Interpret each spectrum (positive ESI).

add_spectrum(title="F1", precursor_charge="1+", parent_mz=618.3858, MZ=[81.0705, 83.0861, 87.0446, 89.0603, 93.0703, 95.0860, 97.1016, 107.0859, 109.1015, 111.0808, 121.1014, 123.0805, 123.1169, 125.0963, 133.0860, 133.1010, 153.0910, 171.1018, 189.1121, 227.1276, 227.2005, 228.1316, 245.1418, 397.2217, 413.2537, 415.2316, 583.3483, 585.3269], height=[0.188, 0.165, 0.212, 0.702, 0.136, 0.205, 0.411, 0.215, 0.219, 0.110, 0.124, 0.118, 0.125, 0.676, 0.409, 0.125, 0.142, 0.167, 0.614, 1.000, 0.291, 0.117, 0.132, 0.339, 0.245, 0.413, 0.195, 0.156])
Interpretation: Ion formula probably C31H56NO11+. Retention time: 5.1 min.
Annotated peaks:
  81.0705 C6H9+
  83.0861 C6H11+
  87.0446 C4H7O2+
  89.0603 C4H9O2+
  93.0703 C7H9+
  95.0860 C7H11+
  97.1016 C7H13+
  107.0859 C8H11+
  109.1015 C8H13+
  111.0808 C7H11O+
  121.1014 C9H13+
  123.0805 C8H11O+
  123.1169 C9H15+
  125.0963 C8H13O+
  133.0860 C6H13O3+
  133.1010 C10H13+
  153.0910 C9H13O2+
  171.1018 C9H15O3+
  189.1121 C9H17O4+
  227.1276 C12H19O4+
  227.2005 C14H27O2+
  245.1418 C15H19NO2+•
  397.2217 C21H33O7+
  413.2537 C22H37O7+
  415.2316 C21H35O8+
  583.3483 C31H51O10+ loss of H2O + NH3

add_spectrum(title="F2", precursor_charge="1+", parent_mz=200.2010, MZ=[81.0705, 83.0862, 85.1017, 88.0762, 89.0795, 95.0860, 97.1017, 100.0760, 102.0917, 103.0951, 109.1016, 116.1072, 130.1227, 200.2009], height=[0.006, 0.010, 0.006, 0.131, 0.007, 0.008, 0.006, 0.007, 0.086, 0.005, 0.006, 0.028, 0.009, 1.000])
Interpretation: Likely Dodecanamide, CCCCCCCCCCCC(N)=O or a close isomer (C12H25NO, [M+H]+). Likely class: Fatty Acyls. Retention time: 5.1 min.
Annotated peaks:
  81.0705 C6H9+
  83.0862 C6H11+
  85.1017 C6H13+
  88.0762 C4H10NO+
  95.0860 C7H11+
  97.1017 C7H13+
  100.0760 C5H10NO+
  102.0917 C5H12NO+ loss of C7H14
  109.1016 C8H13+ loss of C4H13NO
  116.1072 C6H14NO+ loss of C6H12
  130.1227 C7H16NO+ loss of C5H10
  200.2009 precursor
Ranked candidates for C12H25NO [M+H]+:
  Dodecanamide, CCCCCCCCCCCC(N)=O: 82%
  none of these: 18%

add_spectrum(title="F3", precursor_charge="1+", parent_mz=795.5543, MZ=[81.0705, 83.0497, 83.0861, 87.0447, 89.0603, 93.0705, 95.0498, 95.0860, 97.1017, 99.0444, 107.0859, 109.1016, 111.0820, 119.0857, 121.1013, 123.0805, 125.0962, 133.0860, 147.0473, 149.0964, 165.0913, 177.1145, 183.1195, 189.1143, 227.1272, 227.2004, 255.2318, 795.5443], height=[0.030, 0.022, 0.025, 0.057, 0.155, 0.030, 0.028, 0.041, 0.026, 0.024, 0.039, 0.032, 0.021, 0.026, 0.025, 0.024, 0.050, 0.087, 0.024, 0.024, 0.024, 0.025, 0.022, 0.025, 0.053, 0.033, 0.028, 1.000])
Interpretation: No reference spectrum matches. No formula scored well. Fragments with one fitting formula: 149.0964 C10H13O+, 133.0860 C6H13O3+, 125.0962 C8H13O+, 123.0805 C8H11O+, 121.1013 C9H13+, 119.0857 C9H11+, 109.1016 C8H13+, 107.0859 C8H11+, 99.0444 C5H7O2+, 97.1017 C7H13+, 95.0860 C7H11+, 95.0498 C6H7O+, 93.0705 C7H9+, 89.0603 C4H9O2+, 87.0447 C4H7O2+, 83.0861 C6H11+, 83.0497 C5H7O+, 81.0705 C6H9+. Retention time: 5.1 min.

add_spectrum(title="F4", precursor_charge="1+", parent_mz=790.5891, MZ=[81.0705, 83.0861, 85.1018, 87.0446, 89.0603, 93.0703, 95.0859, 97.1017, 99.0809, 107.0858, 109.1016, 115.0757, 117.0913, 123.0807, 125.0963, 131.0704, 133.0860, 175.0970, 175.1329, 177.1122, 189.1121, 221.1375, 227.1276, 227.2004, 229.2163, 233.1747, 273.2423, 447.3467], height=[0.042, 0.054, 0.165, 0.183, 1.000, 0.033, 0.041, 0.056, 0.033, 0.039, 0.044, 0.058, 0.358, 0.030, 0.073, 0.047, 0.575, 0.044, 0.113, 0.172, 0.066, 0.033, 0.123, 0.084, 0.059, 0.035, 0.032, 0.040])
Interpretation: C39H84NO14+; most likely C39H80O14 as [M+NH4]+. No structure assigned. Retention time: 5.2 min.
Annotated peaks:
  81.0705 C6H9+
  83.0861 C6H11+
  85.1018 C6H13+
  87.0446 C4H7O2+
  89.0603 C4H9O2+
  95.0859 C7H11+
  97.1017 C7H13+
  109.1016 C8H13+
  115.0757 C6H11O2+
  117.0913 C6H13O2+
  125.0963 C8H13O+
  131.0704 C6H11O3+
  133.0860 C6H13O3+
  175.0970 C8H15O4+
  175.1329 C9H19O3+
  177.1122 C8H17O4+
  189.1121 C9H17O4+
  227.1276 C12H19O4+
  227.2004 C14H27O2+
  229.2163 C14H29O2+
Ranked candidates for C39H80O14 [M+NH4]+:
  CCCCCCCCCCCCCOCCOCCOCCOCCOCCOCCOCCOCCOCCOCCOCCOCCOCCO: 45%
  CC(C)CCCCCCCCCCOCCOCCOCCOCCOCCOCCOCCOCCOCCOCCOCCOCCOCCO: 5%
  none of these: 50%

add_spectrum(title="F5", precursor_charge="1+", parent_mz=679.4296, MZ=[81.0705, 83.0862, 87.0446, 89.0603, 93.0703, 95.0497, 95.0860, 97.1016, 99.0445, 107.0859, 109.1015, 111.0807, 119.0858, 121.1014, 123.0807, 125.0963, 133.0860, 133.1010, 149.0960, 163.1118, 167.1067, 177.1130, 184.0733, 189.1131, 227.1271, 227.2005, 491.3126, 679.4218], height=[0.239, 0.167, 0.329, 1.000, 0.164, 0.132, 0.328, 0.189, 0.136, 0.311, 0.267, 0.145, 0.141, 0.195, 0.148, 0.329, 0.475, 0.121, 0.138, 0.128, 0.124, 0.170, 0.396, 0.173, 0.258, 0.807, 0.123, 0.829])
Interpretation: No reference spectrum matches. No formula scored well. Fragments with one fitting formula: 163.1118 C11H15O+, 149.0960 C10H13O+, 133.1010 C10H13+, 133.0860 C6H13O3+, 125.0963 C8H13O+, 123.0807 C8H11O+, 121.1014 C9H13+, 119.0858 C9H11+, 111.0807 C7H11O+, 109.1015 C8H13+, 107.0859 C8H11+, 99.0445 C5H7O2+, 97.1016 C7H13+, 95.0860 C7H11+, 95.0497 C6H7O+, 93.0703 C7H9+, 89.0603 C4H9O2+, 87.0446 C4H7O2+, 83.0862 C6H11+, 81.0705 C6H9+. Retention time: 5.2 min.

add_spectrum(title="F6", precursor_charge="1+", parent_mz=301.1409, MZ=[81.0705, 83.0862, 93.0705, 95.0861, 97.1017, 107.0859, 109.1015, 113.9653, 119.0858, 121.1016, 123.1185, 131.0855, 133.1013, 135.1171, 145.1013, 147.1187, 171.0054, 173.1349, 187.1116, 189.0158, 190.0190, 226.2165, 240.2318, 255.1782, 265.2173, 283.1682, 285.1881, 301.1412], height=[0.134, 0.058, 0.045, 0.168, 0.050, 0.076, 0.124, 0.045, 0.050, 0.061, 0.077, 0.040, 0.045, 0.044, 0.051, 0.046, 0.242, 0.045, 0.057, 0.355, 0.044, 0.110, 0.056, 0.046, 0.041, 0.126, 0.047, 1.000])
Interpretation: [M+Na]+ of C16H22O4; best candidate, uncertain: MEHP, CCCCC(CC)COC(=O)c1ccccc1C(=O)O. Retention time: 5.2 min.
Annotated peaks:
  81.0705 C6H9+
  83.0862 C6H11+
  93.0705 C7H9+
  95.0861 C7H11+
  97.1017 C7H13+
  107.0859 C8H11+
  109.1015 C8H13+
  119.0858 C9H11+
  121.1016 C9H13+
  131.0855 C10H11+
  133.1013 C10H13+
  135.1171 C10H15+
  145.1013 C11H13+
  187.1116 C13H15O+
  189.0158 C8H6NaO4+
  301.1412 precursor
Ranked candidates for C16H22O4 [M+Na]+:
  MEHP, CCCCC(CC)COC(=O)c1ccccc1C(=O)O: 57%
  none of these: 43%

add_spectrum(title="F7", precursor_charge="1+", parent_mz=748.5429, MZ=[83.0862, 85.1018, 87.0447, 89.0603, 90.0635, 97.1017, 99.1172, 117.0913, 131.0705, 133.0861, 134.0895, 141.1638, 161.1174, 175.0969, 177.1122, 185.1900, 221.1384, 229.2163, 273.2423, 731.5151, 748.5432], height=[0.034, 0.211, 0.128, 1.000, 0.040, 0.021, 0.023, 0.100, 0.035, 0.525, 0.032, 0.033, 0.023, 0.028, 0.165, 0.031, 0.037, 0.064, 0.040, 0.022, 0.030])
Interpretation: C36H78NO14+; most likely C36H74O14 as [M+NH4]+. No structure assigned. A better scan would help confirm this. Retention time: 5.2 min.
Annotated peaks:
  85.1018 C6H13+
  87.0447 C4H7O2+
  89.0603 C4H9O2+
  117.0913 C6H13O2+
  133.0861 C6H13O3+
  177.1122 C8H17O4+
  229.2163 C14H29O2+
  273.2423 C16H33O3+
  748.5432 precursor
Ranked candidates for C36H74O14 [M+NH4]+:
  CCCCCCCCCCOCCOCCOCCOCCOCCOCCOCCOCCOCCOCCOCCOCCOCCO: 24%
  none of these: 76%

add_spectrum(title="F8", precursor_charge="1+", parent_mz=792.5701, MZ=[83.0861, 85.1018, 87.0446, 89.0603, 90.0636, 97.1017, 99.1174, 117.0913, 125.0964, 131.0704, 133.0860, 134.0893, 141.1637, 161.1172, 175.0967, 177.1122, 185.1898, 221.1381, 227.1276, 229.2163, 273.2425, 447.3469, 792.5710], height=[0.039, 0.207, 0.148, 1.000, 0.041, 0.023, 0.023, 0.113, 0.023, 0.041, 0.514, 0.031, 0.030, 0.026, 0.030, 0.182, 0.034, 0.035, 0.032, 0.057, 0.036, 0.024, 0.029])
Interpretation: [M+NH4]+ of C38H78O15; a weak lead is CCCCCCCCCCOCCOCCOCCOCCOCCOCCOCCOCCOCCOCCOCCOCCOCCOCCO or something close to it. A better scan would help confirm this. Retention time: 5.2 min.
Annotated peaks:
  85.1018 C6H13+
  87.0446 C4H7O2+
  89.0603 C4H9O2+
  117.0913 C6H13O2+
  131.0704 C6H11O3+
  133.0860 C6H13O3+
  177.1122 C8H17O4+
  229.2163 C14H29O2+
  792.5710 precursor
Ranked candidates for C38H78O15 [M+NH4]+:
  CCCCCCCCCCOCCOCCOCCOCCOCCOCCOCCOCCOCCOCCOCCOCCOCCOCCO: 53%
  none of these: 47%

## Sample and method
Listed for the study as a whole: Homo sapiens, environmental samples
MS platform: Orbitrap (Q-Exactive)
Study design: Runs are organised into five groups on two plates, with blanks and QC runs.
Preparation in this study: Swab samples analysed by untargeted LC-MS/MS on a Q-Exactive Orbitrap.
Sample metadata: material: swab
